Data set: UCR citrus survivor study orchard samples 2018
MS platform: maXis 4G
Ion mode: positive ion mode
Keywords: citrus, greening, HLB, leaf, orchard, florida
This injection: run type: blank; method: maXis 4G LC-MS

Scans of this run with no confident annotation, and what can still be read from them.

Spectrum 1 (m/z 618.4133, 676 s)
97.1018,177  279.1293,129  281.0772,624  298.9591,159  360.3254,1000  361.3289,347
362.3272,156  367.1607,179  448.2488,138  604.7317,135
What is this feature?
Small ions: 97.1018 C7H13+.

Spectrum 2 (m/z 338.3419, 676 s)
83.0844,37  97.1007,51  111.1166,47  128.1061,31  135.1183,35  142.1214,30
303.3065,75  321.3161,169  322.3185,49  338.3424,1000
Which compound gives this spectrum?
A weak lead: FA 22:1 amide, C22H43NO, [M+H]+.
Fragment ions: 97.1007 C7H13+ | 111.1166 C8H15+ | 128.1061 C7H14NO+ | 321.3161 C22H41O+ loss of NH3 | 338.3424 C22H44NO+ precursor

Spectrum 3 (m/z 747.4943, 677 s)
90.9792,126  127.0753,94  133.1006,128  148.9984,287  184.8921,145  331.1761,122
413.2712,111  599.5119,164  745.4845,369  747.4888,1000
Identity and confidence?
Tentative composition C41H73NaO8P+. This ion alone may not settle the call.

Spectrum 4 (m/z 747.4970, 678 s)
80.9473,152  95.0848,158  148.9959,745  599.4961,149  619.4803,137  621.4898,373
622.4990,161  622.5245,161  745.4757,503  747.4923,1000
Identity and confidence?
Tentative composition C41H73NaO8P+. This ion alone may not settle the call.

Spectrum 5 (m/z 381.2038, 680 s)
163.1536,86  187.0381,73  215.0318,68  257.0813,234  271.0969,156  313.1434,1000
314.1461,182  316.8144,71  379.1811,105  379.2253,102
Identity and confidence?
Tentative composition C22H30NaO4+.

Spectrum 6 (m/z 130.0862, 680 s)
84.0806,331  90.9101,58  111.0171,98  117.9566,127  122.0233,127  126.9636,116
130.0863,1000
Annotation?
Ion C6H12NO2+, likely [M+H]+ of C6H11NO2; structure open.

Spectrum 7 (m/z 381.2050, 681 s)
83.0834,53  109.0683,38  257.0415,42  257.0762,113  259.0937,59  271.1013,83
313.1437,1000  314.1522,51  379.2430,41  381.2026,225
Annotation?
Tentative composition C22H30NaO4+. This scan alone may not settle the call.

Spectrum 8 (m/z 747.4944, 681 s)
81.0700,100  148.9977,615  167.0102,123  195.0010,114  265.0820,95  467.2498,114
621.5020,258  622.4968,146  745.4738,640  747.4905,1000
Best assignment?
Tentative composition C41H73NaO8P+. This ion alone may not settle the call.
